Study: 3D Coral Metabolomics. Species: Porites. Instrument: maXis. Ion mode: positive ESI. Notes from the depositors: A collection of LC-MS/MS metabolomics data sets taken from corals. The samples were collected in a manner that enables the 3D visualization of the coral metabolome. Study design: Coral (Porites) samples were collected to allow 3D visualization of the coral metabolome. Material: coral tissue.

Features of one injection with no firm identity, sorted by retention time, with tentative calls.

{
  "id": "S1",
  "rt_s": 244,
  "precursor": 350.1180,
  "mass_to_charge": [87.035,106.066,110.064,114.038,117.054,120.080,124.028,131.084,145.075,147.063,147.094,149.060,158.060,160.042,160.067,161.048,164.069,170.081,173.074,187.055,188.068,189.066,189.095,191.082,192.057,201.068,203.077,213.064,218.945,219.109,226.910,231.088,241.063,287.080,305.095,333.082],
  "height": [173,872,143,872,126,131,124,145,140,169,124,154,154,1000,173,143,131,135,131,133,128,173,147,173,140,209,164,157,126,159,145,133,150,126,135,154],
  "ann": ["","C7H8N+","","C5H8NS+","C5H9O3+","C8H10N+","","","C9H9N2+","","","C9H9O2+","C10H8NO+ (C6H12N2O3S lost)","C6H10NO2S+ (C10H10N2O2 lost)","","","","C8H12NO3+ (C8H8N2OS lost)","C7H13N2OS+ (C9H7NO3 lost)","","","C10H9N2O2+ (C6H11NO2S lost)","","C10H11N2O2+ (C6H9NO2S lost)","","C8H13N2O2S+ (C8H7NO2 lost)","","","","","","","C10H13N2O3S+ (C6H7NO lost)","","C15H17N2O3S+ (CH3NO lost)",""]
}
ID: [M+H]+ of C16H19N3O4S; a weak lead is Ampicillin, CC1(C)SC2C(NC(=O)C(N)c3ccccc3)C(=O)N2C1C(=O)O or something close to it. Estimated probability 0.57.
Structure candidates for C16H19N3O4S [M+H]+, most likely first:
- Ampicillin, CC1(C)SC2C(NC(=O)C(N)c3ccccc3)C(=O)N2C1C(=O)O, p=0.57
- Penicillin T, CC1(C)SC2C(NC(=O)Cc3ccc(N)cc3)C(=O)N2C1C(=O)O, p=0.08
- not listed, p=0.35

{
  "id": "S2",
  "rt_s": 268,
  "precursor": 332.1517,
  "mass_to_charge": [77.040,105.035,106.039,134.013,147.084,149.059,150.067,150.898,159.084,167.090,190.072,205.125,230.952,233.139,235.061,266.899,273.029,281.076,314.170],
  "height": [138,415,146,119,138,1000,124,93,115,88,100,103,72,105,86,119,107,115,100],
  "ann": ["C6H5+","C7H5O+","","","","C9H9O2+ (C9H13NO3 lost)","","","","","C7H12NO5+ (C11H10 lost)","","","","C12H11O5+ (C6H11N lost)","","","",""]
}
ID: Best ion formula, uncertain: C18H22NO5+. A better scan would help confirm this. Estimated probability 0.73.
Structure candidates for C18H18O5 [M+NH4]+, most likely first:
- Diethylene glycol dibenzoate, O=C(OCCOCCOC(=O)c1ccccc1)c1ccccc1, p=0.27
- not listed, p=0.73

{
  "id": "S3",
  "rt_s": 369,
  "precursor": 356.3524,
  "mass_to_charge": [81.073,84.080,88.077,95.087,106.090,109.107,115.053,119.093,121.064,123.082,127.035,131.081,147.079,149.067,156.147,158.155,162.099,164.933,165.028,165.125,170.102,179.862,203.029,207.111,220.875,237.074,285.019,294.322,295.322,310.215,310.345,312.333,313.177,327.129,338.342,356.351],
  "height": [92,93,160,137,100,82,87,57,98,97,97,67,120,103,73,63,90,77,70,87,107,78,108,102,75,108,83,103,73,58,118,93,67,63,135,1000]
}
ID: Ion formula C22H46NO2+; adduct and structure open.

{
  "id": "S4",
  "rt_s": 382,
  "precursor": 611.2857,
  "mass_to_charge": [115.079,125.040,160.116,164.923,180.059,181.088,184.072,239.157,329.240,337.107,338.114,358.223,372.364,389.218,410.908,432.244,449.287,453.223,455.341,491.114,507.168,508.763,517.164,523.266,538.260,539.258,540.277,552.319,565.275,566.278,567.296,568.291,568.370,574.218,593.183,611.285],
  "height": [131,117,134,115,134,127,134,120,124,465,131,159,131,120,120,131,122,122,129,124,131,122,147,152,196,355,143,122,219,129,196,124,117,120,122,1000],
  "ann": ["","","","","","","C7H10N3O3+","","","","C18H16N3O4+","","","C20H29N4O4+","","C30H30N3+ (C5H9NO6 lost)","C33H37O+ (C2H2N4O5 lost)","","","","","","","","C34H36NO5+ (CH3N3O lost)","C33H35N2O5+ (C2H4N2O lost)","C34H38NO5+ (CHN3O lost)","","","","C34H39N4O4+ (CO2 lost)","","","","","C35H39N4O6+ (precursor)"]
}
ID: Best ion formula, uncertain: C35H39N4O6+. Class: Tetrapyrroles and derivatives. Estimated probability 0.70.

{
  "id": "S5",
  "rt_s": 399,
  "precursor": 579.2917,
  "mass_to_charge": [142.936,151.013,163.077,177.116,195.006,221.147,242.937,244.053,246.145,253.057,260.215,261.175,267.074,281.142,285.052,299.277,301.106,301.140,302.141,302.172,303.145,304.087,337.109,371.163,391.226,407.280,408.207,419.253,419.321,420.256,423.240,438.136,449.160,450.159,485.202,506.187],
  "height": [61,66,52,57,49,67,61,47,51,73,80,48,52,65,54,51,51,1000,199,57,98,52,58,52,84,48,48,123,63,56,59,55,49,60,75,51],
  "ann": ["","","","","","","","","","","","","","","","","","C16H22NaO4+","","","","","C20H17O5+","C23H24NaO3+","","","","C26H36NaO3+ (C6H8O5 lost)","","","C23H35O7+ (C9H9NaO lost)","","C24H26NaO7+ (C8H18O lost)","","",""]
}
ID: Best ion formula, uncertain: C32H44NaO8+. A better scan would help confirm this. Estimated probability 0.72.

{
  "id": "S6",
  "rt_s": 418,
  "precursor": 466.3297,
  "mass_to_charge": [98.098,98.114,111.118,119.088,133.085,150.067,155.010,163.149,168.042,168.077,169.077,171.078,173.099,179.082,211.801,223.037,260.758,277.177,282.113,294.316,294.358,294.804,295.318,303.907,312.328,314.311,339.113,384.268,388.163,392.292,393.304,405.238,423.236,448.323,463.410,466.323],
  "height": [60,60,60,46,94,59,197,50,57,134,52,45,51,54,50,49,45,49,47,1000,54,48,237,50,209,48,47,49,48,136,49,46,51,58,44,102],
  "ann": ["","","","","","","C3H8O5P+","C12H19+","C4H11NO4P+","C5H15NO3P+","","C5H16O4P+","","C7H16O3P+","","","","","","C20H40N+ (C3H9O6P lost)","","","","","C20H42NO+ (C3H7O5P lost)","","","C21H39NO3P+ (C2H10O3 lost)","","C20H43NO4P+ (C3H6O2 lost)","","","","","",""]
}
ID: Likely the lipid LPE O-18:1 (C23H48NO6P, [M+H]+). Estimated probability 0.75.

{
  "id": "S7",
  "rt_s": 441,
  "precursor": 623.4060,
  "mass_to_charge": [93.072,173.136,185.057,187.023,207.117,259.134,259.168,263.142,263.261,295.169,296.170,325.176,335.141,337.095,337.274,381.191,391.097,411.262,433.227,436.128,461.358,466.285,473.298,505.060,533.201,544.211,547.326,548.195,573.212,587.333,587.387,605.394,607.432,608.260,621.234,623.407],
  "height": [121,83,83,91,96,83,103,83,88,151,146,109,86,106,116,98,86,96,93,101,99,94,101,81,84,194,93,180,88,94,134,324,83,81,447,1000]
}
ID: Precursor loses H2O to 605.394, 2 H2O to 587.387.

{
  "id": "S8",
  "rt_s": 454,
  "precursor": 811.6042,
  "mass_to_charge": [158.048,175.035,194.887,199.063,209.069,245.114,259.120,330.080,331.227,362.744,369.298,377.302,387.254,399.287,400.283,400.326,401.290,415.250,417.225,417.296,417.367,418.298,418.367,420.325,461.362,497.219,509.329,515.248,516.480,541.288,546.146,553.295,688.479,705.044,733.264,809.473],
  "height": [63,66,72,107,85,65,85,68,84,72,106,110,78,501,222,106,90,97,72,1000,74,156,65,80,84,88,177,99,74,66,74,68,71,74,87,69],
  "ann": ["","","","","","C13H18NaO3+","","","","","","","","","","","","C25H35O5+","","C24H42NaO4+","C26H50NaO2+","","","","","","","","","","","","","","",""]
}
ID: Ion formula C48H84NaO8+; adduct and structure open. A better scan would help confirm this. Estimated probability 0.95.

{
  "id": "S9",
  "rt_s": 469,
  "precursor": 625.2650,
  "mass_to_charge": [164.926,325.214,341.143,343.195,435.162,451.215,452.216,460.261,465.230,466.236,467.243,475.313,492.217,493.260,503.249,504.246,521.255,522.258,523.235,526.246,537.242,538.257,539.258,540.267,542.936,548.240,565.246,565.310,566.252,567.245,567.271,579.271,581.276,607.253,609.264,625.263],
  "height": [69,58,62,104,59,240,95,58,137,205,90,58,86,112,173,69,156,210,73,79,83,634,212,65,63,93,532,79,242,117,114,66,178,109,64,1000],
  "ann": ["","","C14H21N4O6+","C15H27N4O5+","","","","","","","","","","","","C29H34N3O5+ (C6H3NO2 lost)","","","C31H31N4O4+ (C4H6O3 lost)","","C33H33N2O5+ (C2H4N2O2 lost)","","","","","","C33H33N4O5+ (C2H4O2 lost)","","","C34H35N2O6+ (CH2N2O lost)","","","C34H37N4O5+ (CO2 lost)","C35H35N4O6+ (H2O lost)","","C35H37N4O7+ (precursor)"]
}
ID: Best ion formula, uncertain: C35H37N4O7+. Estimated probability 0.84.

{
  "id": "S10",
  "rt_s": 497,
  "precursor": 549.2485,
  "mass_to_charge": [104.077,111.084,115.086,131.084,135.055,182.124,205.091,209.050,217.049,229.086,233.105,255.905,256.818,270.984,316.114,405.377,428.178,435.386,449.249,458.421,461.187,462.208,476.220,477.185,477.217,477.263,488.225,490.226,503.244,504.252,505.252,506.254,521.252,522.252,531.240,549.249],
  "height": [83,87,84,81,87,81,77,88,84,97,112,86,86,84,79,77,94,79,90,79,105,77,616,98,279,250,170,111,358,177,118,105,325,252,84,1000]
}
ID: Precursor loses H2O to 531.240, CO to 521.252, CH2O2 to 503.244. Small ions: 115.086 C5H11N2O+. Candidate ion formulas, none certain: C33H33N4O4+, score 0.32.

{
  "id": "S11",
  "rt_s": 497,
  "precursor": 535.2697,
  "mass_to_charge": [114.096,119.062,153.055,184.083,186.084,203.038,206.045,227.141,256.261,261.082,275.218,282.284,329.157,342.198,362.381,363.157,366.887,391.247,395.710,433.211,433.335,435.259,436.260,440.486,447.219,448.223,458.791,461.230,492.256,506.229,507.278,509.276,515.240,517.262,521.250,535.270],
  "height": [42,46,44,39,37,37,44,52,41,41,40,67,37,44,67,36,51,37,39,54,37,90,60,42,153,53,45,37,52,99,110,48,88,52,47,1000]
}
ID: Precursor loses H2O to 517.262, CO to 507.278.

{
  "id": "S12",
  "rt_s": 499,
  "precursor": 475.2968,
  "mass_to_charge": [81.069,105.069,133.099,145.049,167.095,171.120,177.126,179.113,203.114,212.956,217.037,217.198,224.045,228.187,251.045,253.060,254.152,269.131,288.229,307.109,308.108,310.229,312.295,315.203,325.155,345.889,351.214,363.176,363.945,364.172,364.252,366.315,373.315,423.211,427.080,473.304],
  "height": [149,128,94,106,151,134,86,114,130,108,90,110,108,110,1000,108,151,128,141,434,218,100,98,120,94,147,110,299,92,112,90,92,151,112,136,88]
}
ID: Best ion formula, uncertain: C28H44O4P+.

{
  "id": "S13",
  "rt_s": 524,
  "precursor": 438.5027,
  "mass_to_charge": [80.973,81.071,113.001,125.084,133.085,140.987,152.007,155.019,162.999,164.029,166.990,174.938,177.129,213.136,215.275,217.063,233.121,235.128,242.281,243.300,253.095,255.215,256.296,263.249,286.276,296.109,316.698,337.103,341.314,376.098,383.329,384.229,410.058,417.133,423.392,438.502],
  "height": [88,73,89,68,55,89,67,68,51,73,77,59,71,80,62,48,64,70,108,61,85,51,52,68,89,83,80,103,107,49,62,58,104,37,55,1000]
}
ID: Best ion formula, uncertain: C30H64N+. A better scan would help confirm this.

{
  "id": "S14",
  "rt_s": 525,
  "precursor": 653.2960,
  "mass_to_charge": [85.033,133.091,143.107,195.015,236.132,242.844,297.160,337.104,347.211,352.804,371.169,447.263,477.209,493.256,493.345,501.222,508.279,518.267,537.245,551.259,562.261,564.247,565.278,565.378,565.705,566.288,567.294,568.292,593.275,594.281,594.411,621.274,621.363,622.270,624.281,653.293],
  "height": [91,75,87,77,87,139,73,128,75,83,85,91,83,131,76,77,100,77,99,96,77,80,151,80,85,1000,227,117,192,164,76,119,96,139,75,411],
  "ann": ["","","C8H15O2+","","","","C18H21N2O2+","","","","","","","C30H37O6+ (C7H4N4O lost)","","","","","","","C36H36NO5+ (CH5N3O2 lost)","C34H34N3O5+ (C3H7NO2 lost)","C34H37N4O4+ (C3H4O3 lost)","","","","","","C35H37N4O5+ (C2H4O2 lost)","","","C36H37N4O6+ (CH4O lost)","","","","C37H41N4O7+ (precursor)"]
}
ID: Best ion formula, uncertain: C37H41N4O7+. Estimated probability 0.60.

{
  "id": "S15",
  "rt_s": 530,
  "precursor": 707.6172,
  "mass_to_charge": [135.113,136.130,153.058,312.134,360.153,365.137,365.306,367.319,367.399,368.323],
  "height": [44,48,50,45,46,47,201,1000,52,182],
  "ann": ["","","","","","","C23H41O3+","C23H43O3+","",""]
}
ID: Best ion formula, uncertain: C44H83O6+.

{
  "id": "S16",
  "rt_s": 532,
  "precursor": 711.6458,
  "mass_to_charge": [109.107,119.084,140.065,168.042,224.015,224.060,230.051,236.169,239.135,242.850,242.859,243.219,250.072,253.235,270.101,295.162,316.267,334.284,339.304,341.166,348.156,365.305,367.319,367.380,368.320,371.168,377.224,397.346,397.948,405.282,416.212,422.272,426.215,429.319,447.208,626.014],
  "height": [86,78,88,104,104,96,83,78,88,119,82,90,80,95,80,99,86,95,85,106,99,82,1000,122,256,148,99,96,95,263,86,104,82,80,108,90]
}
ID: Best ion formula, uncertain: C42H88NaO6+. A better scan would help confirm this. Much of the strong signal is not assigned to this ion.
